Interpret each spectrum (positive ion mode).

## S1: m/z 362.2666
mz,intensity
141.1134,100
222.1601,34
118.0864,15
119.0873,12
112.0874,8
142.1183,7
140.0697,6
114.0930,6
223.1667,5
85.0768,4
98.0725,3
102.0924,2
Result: Small ions: 118.0864 C5H12NO2+, 114.0930 C6H12NO+. Retention time: 80 s.

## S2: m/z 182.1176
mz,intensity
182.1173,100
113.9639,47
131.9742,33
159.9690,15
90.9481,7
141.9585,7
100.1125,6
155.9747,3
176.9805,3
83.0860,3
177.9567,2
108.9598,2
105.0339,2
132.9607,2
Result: Best ion formula, uncertain: C10H16NO2+. This spectrum alone may not be enough to confirm it. Retention time: 81 s.

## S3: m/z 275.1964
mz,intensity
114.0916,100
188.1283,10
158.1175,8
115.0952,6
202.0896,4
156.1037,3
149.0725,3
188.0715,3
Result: Best ion formula, uncertain: C13H27N2O4+. Retention time: 96 s.
Peak formulas, by exact mass: 114.0916 C6H12NO+ (C7H15NO3 lost); 158.1175 C8H16NO2+ (C5H11NO2 lost); 188.1283 C9H18NO3+ (C4H9NO lost)

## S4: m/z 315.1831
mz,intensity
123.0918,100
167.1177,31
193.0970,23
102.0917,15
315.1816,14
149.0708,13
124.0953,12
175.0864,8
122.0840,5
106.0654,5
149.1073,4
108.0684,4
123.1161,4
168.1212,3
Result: Formula candidates: C17H23N4O2+ 0.12. Retention time: 103 s.

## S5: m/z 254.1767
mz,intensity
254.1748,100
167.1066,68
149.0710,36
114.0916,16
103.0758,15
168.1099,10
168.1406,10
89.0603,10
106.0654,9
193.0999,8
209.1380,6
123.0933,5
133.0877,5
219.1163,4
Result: C14H24NO3+; most likely C14H23NO3 as [M+H]+. No structure assigned. Retention time: 123 s.
Peak formulas, by exact mass: 103.0758 C5H11O2+ (C9H13NO lost); 106.0654 C7H8N+ (C7H16O3 lost); 114.0916 C6H12NO+ (C8H12O2 lost); 167.1066 C10H15O2+ (C4H9NO lost); 254.1748 precursor

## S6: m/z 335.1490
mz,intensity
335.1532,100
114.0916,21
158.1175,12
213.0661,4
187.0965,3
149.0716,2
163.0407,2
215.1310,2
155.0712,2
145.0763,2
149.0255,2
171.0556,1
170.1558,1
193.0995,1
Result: Small ions: 170.1558 C10H20NO+. Retention time: 140 s.

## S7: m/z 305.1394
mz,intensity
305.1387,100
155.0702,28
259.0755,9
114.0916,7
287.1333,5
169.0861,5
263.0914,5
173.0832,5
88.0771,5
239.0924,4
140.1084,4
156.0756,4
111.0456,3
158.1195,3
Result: Precursor loses C3H6 to 263.0914. Small ions: 140.1084 C8H14NO+, 111.0456 C6H7O2+, 88.0771 C4H10NO+. Retention time: 140 s.

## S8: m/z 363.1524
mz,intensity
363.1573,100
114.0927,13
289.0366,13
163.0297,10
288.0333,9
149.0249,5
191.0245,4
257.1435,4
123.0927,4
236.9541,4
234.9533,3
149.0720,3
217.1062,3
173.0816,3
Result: Small ions: 123.0927 C7H11N2+, 114.0927 C6H12NO+. Retention time: 140 s.

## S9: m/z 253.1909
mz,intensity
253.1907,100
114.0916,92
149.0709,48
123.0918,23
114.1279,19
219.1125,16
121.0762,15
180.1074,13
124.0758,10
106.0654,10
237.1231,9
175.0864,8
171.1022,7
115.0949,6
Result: Formula candidates: C14H25N2O2+ 0.09. Small ions: 114.1279 C7H16N+, 106.0654 C7H8N+. Retention time: 156 s.

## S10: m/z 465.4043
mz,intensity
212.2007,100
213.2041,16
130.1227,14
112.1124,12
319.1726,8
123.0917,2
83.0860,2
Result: Formula candidates: C28H53N2O3+ 0.70. Top candidate: [M+H]+ of C28H52N2O3. Under C28H53N2O3+: fragment formulas: 212.2007 C13H26NO+, 130.1227 C7H16NO+, 112.1124 C7H14N+. Retention time: 166 s.

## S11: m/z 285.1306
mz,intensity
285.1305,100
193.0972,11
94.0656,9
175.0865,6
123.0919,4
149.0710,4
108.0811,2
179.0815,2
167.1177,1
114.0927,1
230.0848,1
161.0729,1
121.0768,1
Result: Ion formula C12H22NaO6+; adduct and structure open. This ion alone may not settle the call. Retention time: 188 s.

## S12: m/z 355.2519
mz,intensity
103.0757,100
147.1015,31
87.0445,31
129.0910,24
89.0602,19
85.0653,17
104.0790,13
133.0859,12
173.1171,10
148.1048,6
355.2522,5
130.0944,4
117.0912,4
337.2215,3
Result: Best ion formula, uncertain: C16H36NO7+. The selected precursor is its M+1 isotope peak. Retention time: 188 s.

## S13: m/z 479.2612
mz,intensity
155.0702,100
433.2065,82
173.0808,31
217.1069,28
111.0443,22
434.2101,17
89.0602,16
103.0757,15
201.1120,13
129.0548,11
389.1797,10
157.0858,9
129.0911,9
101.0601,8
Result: Small ions: 89.0602 C4H9O2+. Possible markers: 89.0602 (polyethylene glycol unit). Retention time: 260 s.

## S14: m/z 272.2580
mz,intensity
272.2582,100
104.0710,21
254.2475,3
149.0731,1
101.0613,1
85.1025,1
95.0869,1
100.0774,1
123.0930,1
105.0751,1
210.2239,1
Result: Likely 2-(Dodecyldimethylammonio)acetate, CCCCCCCCCCCC[N+](C)(C)CC(=O)[O-] or a close isomer (C16H33NO2, [M+H]+). Likely class: Carboxylic acids and derivatives. Retention time: 300 s.
Peak formulas, by exact mass: 85.1025 C6H13+ (C10H21NO2 lost); 95.0869 C7H11+ (C9H23NO2 lost); 100.0774 C5H10NO+ (C11H24O lost); 101.0613 C5H9O2+ (C11H25N lost); 104.0710 C4H10NO2+ (C12H24 lost); 254.2475 C16H32NO+ (H2O lost); 272.2582 precursor
Chance of each structure for C16H33NO2 [M+H]+: 2-(Dodecyldimethylammonio)acetate, CCCCCCCCCCCC[N+](C)(C)CC(=O)[O-], p=0.76; none of these, p=0.24

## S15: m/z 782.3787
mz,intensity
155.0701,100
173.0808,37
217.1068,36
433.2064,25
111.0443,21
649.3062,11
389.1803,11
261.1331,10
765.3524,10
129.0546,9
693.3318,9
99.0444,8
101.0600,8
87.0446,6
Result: Small ions: 87.0446 C4H7O2+. Retention time: 304 s.

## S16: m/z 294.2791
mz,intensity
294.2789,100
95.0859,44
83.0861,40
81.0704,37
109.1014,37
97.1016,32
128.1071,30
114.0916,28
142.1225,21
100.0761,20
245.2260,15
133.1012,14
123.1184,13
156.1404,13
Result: Likely the lipid FA 18:2 amide of methylamine (C19H35NO, [M+H]+). Retention time: 450 s.
Peak formulas, by exact mass: 81.0704 C6H9+; 83.0861 C6H11+; 95.0859 C7H11+ (C12H25NO lost); 97.1016 C7H13+ (C12H23NO lost); 100.0761 C5H10NO+ (C14H26 lost); 109.1014 C8H13+ (C11H23NO lost); 114.0916 C6H12NO+ (C13H24 lost); 123.1184 C9H15+ (C10H21NO lost); 128.1071 C7H14NO+ (C12H22 lost); 133.1012 C10H13+ (C9H23NO lost); 142.1225 C8H16NO+ (C11H20 lost); 245.2260 C18H29+ (CH7NO lost); 294.2789 precursor

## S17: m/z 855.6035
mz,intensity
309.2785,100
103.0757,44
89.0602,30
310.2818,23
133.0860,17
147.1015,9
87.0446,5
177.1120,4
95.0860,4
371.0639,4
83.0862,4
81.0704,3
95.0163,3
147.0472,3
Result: Best ion formula, uncertain: C44H87O15+. Retention time: 486 s.
Peak formulas, by exact mass: 87.0446 C4H7O2+; 89.0602 C4H9O2+; 103.0757 C5H11O2+; 133.0860 C6H13O3+; 147.1015 C7H15O3+; 309.2785 C20H37O2+
Chance of each structure for C44H86O15 [M+H]+: CCCCCCCCC=CCCCCCCCC(=O)OCCOCCOCCOCCOCCOCCOCCOCCOCCOCCOCCOCCOCCO (in silico), p=0.19; none of these, p=0.81

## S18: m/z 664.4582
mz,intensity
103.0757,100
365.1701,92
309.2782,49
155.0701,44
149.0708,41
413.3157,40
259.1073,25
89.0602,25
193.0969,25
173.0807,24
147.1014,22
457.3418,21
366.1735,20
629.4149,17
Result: Small ions: 89.0602 C4H9O2+. Possible markers: 89.0602 (polyethylene glycol unit). Retention time: 489 s.

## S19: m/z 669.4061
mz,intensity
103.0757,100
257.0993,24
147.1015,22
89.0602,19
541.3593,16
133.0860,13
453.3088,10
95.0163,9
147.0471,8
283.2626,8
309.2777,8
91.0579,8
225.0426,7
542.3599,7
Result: Small ions: 89.0602 C4H9O2+. Possible markers: 89.0602 (polyethylene glycol unit). Retention time: 493 s.

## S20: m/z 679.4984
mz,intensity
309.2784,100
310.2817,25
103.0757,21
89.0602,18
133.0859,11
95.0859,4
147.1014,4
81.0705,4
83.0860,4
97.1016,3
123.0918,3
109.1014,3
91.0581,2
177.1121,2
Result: [M+H]+ of C36H70O11; a weak lead is CCCCCCCCC=CCCCCCCCC(=O)OCCOCCOCCOCCOCCOCCOCCOCCOCCO or something close to it. Retention time: 493 s.
Peak formulas, by exact mass: 89.0602 C4H9O2+; 103.0757 C5H11O2+; 133.0859 C6H13O3+; 309.2784 C20H37O2+
Chance of each structure for C36H70O11 [M+H]+: CCCCCCCCC=CCCCCCCCC(=O)OCCOCCOCCOCCOCCOCCOCCOCCOCCO, p=0.20; none of these, p=0.80

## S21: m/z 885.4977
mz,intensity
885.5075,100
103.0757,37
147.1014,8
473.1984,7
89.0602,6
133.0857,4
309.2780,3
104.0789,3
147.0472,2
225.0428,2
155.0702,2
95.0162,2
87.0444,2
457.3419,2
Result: Small ions: 89.0602 C4H9O2+, 87.0444 C4H7O2+. Possible markers: 89.0602 (polyethylene glycol unit). Retention time: 494 s.

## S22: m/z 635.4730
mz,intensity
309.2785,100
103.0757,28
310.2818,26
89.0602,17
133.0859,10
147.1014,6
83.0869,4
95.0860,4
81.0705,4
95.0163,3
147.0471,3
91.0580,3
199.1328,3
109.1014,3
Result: [M+H]+ of C34H66O10; a weak lead is CCCCCCCCC=CCCCCCCCC(=O)OCCOCCOCCOCCOCCOCCOCCOCCO or something close to it. Likely class: Fatty Acyls. Retention time: 497 s.
Peak formulas, by exact mass: 83.0869 C6H11+; 103.0757 C5H11O2+; 147.1014 C7H15O3+; 309.2785 C20H37O2+
Chance of each structure for C34H66O10 [M+H]+: CCCCCCCCC=CCCCCCCCC(=O)OCCOCCOCCOCCOCCOCCOCCOCCO, p=0.63; none of these, p=0.37

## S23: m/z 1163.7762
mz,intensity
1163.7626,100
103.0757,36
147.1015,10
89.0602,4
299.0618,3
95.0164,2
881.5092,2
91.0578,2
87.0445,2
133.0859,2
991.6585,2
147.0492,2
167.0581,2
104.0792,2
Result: Small ions: 89.0602 C4H9O2+, 87.0445 C4H7O2+. Retention time: 535 s.

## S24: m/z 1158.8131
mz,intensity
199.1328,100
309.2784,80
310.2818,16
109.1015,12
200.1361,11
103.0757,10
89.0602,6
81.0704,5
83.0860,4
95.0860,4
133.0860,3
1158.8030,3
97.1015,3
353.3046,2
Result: Small ions: 109.1015 C8H13+, 89.0602 C4H9O2+, 81.0704 C6H9+. Retention time: 535 s.

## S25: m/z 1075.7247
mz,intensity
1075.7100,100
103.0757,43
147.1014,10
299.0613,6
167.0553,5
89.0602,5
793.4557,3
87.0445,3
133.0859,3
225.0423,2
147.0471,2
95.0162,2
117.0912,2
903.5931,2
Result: Small ions: 89.0602 C4H9O2+, 87.0445 C4H7O2+. Retention time: 538 s.

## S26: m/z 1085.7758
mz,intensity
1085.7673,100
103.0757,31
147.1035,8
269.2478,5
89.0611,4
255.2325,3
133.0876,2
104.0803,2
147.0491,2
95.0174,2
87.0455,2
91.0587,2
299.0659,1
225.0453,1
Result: Small ions: 89.0611 C4H9O2+, 87.0455 C4H7O2+. Retention time: 629 s.

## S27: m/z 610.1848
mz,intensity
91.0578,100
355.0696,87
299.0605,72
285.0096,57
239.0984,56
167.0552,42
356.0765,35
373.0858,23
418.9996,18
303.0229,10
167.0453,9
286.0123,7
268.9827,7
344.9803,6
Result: Reads as siloxane background ion. Retention time: 671 s.

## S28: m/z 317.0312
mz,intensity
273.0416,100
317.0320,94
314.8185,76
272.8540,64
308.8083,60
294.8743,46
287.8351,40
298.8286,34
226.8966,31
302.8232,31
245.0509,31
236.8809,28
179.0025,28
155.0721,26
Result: Reads as inorganic or metal-containing ion. Retention time: 686 s.

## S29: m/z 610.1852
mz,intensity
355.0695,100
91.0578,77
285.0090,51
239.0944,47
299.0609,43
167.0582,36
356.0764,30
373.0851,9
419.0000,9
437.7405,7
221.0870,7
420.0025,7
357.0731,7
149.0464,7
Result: Reads as siloxane background ion. Retention time: 708 s.

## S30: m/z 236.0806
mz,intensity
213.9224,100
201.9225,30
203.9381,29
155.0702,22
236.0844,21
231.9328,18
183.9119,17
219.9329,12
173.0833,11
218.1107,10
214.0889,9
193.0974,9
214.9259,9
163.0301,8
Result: No confident match or formula. Retention time: 712 s.

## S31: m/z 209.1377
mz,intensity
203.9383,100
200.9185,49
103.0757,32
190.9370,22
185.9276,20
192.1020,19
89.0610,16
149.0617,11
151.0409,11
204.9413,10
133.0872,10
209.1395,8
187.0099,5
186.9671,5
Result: Ion formula C9H21O5+; adduct and structure open. Some main peaks are unassigned, so the spectrum may be mixed. Retention time: 718 s.

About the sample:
Sample origin: Homo sapiens
MS platform: Q Exactive
Study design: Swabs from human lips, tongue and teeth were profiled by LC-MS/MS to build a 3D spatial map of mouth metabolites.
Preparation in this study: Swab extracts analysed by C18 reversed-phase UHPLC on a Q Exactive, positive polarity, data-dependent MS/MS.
Material: mouth swab
Method: C18 RP-UHPLC, Q Exactive, positive mode
Study: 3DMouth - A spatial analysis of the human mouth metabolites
